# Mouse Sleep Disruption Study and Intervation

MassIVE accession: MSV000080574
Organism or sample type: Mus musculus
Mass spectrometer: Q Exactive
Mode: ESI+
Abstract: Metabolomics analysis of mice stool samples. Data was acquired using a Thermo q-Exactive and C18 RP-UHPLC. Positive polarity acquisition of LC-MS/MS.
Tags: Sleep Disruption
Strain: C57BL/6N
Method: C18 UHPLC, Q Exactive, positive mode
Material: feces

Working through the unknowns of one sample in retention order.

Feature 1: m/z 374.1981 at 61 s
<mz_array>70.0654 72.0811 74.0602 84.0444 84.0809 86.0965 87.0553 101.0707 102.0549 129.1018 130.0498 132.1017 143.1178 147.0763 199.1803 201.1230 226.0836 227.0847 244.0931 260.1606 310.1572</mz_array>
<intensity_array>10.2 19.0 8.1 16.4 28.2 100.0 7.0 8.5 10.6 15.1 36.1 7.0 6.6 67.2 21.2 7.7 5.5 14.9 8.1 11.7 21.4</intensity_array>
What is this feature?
By mass alone: 147.0763 C5H11N2O3+, 130.0498 C5H8NO3+, 102.0549 C4H8NO2+, 101.0707 C4H9N2O+, 87.0553 C3H7N2O+, 86.0965 C5H12N+, 84.0809 C5H10N+, 84.0444 C4H6NO+, 74.0602 C3H8NO+, 72.0811 C4H10N+, 70.0654 C4H8N+.

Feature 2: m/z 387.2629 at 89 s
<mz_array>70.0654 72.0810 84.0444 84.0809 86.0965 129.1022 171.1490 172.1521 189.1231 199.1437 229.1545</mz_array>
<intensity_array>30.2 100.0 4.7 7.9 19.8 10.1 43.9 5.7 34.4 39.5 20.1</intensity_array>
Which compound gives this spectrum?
By mass alone: 86.0965 C5H12N+, 84.0809 C5H10N+, 72.0810 C4H10N+, 70.0654 C4H8N+. Ranked ion formulas (unconfirmed): C23H35N2O3+ (86% of fragment height).

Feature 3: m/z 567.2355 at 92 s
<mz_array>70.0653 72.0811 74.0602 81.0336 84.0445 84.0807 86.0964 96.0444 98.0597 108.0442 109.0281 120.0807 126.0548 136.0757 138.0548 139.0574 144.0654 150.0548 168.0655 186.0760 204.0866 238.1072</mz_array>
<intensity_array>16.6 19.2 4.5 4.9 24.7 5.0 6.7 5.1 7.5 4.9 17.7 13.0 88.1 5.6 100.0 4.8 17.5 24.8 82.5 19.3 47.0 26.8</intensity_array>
<label>"C4H8N+" "C4H10N+" "C3H8NO+" "C5H5O+" "C4H6NO+" "C5H10N+" "C5H12N+" "C5H6NO+" "C5H8NO+" "C6H6NO+" "C6H5O2+" "C8H10N+" "C6H8NO2+" "C8H10NO+" "C7H8NO2+" "" "C6H10NO3+" "C8H8NO2+" "C8H10NO3+" "C8H12NO4+" "C8H14NO5+" "C12H16NO4+"</label>
Which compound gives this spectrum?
Ion C23H39N2O14+, likely [M+H]+ of C23H38N2O14; structure open. (p = 0.84).
Possible structures for C23H38N2O14 [M+H]+ (probability): CCCC(=O)OCC1OC(O)C(NC(C)=O)C(OC(C)C(=O)O)C1OC1OC(CO)C(O)C(O)C1NC(C)=O (in silico): 15% | none of these: 85%

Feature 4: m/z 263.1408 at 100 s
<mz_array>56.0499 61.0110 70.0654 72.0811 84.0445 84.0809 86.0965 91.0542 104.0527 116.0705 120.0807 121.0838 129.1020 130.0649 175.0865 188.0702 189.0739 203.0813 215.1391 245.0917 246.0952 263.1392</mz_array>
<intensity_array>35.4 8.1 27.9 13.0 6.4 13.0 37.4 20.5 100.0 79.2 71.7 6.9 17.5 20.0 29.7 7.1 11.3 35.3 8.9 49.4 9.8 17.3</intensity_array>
<label>"C3H6N+" "C2H5S+" "C4H8N+" "C4H10N+" "C4H6NO+" "C5H10N+" "C5H12N+" "C7H7+" "C4H10NS+" "C5H10NO2+" "C8H10N+" "" "C6H13N2O+" "C9H8N+" "" "" "" "" "C10H19N2O3+" "" "" "precursor"</label>
What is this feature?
Ion C11H23N2O3S+, likely [M+H]+ of C11H22N2O3S; structure open. This scan alone may not settle the call. (p = 0.79).
Possible structures for C11H22N2O3S [M+H]+ (probability): methionylisoleucine, CCC(C)C(NC(=O)C(N)CCSC)C(=O)O: 30% | Met-Leu, CSCCC(N)C(=O)NC(CC(C)C)C(=O)O: 13% | none of these: 57%

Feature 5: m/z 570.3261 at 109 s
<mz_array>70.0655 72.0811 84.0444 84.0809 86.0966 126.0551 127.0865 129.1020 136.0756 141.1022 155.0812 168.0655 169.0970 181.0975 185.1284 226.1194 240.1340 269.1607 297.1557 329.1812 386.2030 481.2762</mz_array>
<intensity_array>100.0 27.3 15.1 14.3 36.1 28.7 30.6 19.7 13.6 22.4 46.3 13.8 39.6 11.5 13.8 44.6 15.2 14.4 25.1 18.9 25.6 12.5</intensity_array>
<label>"C4H8N+" "C4H10N+" "C4H6NO+" "C5H10N+" "C5H12N+" "C6H8NO2+" "C6H11N2O+" "C6H13N2O+" "C8H10NO+" "C7H13N2O+" "C7H11N2O2+" "C8H10NO3+" "C8H13N2O2+" "C9H13N2O2+" "C9H17N2O2+" "C10H16N3O3+" "C11H18N3O3+" "" "" "C14H25N4O5+" "C16H28N5O6+" "C22H37N6O6+"</label>
Best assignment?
Ion C25H44N7O8+, likely [M+H]+ of C25H43N7O8; structure open. This scan alone may not settle the call. (p = 0.87)

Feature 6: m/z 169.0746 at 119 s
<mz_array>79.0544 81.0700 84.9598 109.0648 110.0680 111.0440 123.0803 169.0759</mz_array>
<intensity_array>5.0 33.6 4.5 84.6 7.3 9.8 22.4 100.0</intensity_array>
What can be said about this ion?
By mass alone: 79.0544 C6H7+.

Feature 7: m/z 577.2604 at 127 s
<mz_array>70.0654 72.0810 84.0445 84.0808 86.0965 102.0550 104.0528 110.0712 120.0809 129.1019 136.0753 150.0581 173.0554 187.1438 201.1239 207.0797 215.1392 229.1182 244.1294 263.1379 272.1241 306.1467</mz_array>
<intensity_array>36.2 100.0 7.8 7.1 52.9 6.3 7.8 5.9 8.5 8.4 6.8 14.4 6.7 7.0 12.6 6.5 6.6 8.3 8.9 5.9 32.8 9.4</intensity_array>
<label>"C4H8N+" "C4H10N+" "C4H6NO+" "C5H10N+" "C5H12N+" "C4H8NO2+" "C4H10NS+" "C5H8N3+" "C8H10N+" "C6H13N2O+" "C8H10NO+" "C5H12NO2S+" "C6H9N2O4+" "C9H19N2O2+" "C9H17N2O3+" "" "C10H19N2O3+" "" "C10H18N3O4+" "C14H19N2O3+" "C11H18N3O5+" ""</label>
Best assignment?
Ion C23H41N6O9S+, likely [M+H]+ of C23H40N6O9S; structure open. (p = 0.81)

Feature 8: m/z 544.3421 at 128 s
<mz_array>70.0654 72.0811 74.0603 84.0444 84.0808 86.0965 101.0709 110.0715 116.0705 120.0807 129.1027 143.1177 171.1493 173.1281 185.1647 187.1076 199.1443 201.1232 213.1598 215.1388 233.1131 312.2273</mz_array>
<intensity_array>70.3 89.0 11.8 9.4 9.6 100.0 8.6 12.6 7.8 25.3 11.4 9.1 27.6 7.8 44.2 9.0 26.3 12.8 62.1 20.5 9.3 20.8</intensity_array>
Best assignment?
By mass alone: 129.1027 C6H13N2O+, 120.0807 C8H10N+, 116.0705 C5H10NO2+, 101.0709 C4H9N2O+, 86.0965 C5H12N+, 84.0808 C5H10N+, 84.0444 C4H6NO+, 74.0603 C3H8NO+, 72.0811 C4H10N+, 70.0654 C4H8N+.

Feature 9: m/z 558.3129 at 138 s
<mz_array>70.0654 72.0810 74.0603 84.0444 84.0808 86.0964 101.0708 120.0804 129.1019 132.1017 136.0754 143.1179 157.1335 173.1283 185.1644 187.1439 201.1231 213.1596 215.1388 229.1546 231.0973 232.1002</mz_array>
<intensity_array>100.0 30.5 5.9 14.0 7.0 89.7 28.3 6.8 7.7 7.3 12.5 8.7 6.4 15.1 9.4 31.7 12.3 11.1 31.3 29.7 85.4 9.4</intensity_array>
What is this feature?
By mass alone: 120.0804 C8H10N+, 101.0708 C4H9N2O+, 86.0964 C5H12N+, 84.0808 C5H10N+, 84.0444 C4H6NO+, 74.0603 C3H8NO+, 72.0810 C4H10N+, 70.0654 C4H8N+.

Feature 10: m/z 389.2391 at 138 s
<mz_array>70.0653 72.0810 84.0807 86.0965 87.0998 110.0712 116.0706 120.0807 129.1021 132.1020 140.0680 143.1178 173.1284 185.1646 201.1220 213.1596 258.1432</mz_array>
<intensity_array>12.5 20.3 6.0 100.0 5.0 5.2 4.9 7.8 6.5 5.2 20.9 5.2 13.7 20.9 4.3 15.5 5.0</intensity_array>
<label>"C4H8N+" "C4H10N+" "C5H10N+" "C5H12N+" "" "C5H8N3+" "C5H10NO2+" "C8H10N+" "C6H13N2O+" "C6H14NO2+" "" "C7H15N2O+" "C8H17N2O2+" "C10H21N2O+" "C9H17N2O3+" "C11H21N2O2+" "C11H20N3O4+"</label>
Identity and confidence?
Ion C17H33N4O6+, likely [M+H]+ of C17H32N4O6; structure open. This scan alone may not settle the call. (p = 0.89)

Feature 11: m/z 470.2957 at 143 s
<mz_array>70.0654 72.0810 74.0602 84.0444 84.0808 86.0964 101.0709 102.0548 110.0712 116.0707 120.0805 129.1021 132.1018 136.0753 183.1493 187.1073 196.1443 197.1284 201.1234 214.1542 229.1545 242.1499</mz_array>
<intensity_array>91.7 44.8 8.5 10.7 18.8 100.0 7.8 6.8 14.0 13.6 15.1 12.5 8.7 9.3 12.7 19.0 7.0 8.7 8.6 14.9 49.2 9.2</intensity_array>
<label>"C4H8N+" "C4H10N+" "C3H8NO+" "C4H6NO+" "C5H10N+" "C5H12N+" "C4H9N2O+" "C4H8NO2+" "C5H8N3+" "C5H10NO2+" "C8H10N+" "C6H13N2O+" "C6H14NO2+" "C8H10NO+" "C10H19N2O+" "C8H15N2O3+" "C10H18N3O+" "C10H17N2O2+" "C9H17N2O3+" "C10H20N3O2+" "C11H21N2O3+" "C11H20N3O3+"</label>
What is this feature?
Ion C22H40N5O6+, likely [M+H]+ of C22H39N5O6; structure open. (p = 0.83)

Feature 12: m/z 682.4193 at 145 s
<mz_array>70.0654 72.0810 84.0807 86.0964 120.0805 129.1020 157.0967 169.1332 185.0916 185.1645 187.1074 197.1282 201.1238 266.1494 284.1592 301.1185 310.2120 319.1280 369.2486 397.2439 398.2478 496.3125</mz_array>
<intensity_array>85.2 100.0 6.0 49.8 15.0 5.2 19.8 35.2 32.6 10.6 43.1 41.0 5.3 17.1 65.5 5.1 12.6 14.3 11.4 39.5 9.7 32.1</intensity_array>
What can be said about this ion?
By mass alone: 120.0805 C8H10N+, 86.0964 C5H12N+, 84.0807 C5H10N+, 72.0810 C4H10N+, 70.0654 C4H8N+.

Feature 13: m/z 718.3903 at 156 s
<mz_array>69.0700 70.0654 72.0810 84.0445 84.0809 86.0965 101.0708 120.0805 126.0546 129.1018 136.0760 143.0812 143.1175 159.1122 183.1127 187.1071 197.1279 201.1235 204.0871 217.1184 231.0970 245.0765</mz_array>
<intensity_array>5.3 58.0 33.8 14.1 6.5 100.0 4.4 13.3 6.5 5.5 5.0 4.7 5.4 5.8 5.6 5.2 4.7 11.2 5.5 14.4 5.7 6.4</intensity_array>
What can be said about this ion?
By mass alone: 136.0760 C8H10NO+, 120.0805 C8H10N+, 86.0965 C5H12N+, 84.0809 C5H10N+, 84.0445 C4H6NO+, 72.0810 C4H10N+, 70.0654 C4H8N+, 69.0700 C5H9+.

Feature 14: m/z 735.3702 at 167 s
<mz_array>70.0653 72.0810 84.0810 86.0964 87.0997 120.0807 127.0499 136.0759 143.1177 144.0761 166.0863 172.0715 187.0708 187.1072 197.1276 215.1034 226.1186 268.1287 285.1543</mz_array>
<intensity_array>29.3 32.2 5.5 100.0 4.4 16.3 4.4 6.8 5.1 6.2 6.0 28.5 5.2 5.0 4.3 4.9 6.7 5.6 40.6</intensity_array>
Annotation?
By mass alone: 144.0761 C5H10N3O2+, 136.0759 C8H10NO+, 120.0807 C8H10N+, 86.0964 C5H12N+, 84.0810 C5H10N+, 72.0810 C4H10N+, 70.0653 C4H8N+.

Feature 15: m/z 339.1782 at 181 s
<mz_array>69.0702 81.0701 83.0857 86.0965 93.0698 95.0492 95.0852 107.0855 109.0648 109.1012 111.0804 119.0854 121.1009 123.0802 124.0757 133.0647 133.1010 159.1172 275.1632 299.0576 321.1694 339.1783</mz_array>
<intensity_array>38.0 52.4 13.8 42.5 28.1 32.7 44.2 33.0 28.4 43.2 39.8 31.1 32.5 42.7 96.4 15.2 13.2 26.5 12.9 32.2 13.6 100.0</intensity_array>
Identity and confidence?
Mass differences fit H2O to 321.1694, CH2O2 + H2O to 275.1632. Ranked ion formulas (unconfirmed): C12H28N4O5P+ (95% of fragment height). The first would be C12H27N4O5P as [M+H]+. If C12H28N4O5P+: fragment formulas: 321.1694 C12H26N4O4P+, 133.1010 C10H13+, 124.0757 C7H10NO+, 121.1009 C9H13+, 119.0854 C9H11+, 109.1012 C8H13+, 109.0648 C7H9O+, 107.0855 C8H11+, 95.0852 C7H11+, 95.0492 C6H7O+, 93.0698 C7H9+, 86.0965 C5H12N+, 83.0857 C6H11+, 81.0701 C6H9+, 69.0702 C5H9+.

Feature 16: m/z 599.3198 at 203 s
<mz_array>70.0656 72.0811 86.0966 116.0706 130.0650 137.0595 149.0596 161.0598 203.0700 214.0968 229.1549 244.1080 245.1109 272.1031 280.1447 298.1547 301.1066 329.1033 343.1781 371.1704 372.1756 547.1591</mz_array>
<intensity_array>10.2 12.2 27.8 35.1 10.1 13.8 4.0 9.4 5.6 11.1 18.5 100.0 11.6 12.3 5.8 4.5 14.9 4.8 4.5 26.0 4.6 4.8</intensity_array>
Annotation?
By mass alone: 130.0650 C9H8N+, 116.0706 C5H10NO2+, 86.0966 C5H12N+, 72.0811 C4H10N+, 70.0656 C4H8N+.

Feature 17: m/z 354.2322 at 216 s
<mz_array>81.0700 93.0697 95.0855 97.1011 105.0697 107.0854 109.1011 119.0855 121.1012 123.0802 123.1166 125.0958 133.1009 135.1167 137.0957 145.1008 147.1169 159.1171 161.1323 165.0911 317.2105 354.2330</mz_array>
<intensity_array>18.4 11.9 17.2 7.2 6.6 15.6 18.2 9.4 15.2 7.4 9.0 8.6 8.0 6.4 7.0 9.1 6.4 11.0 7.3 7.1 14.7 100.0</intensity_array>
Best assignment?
By mass alone: 161.1323 C12H17+, 159.1171 C12H15+, 147.1169 C11H15+, 145.1008 C11H13+, 135.1167 C10H15+, 133.1009 C10H13+, 123.1166 C9H15+, 121.1012 C9H13+, 119.0855 C9H11+, 109.1011 C8H13+, 107.0854 C8H11+, 105.0697 C8H9+, 97.1011 C7H13+, 95.0855 C7H11+, 93.0697 C7H9+, 81.0700 C6H9+.
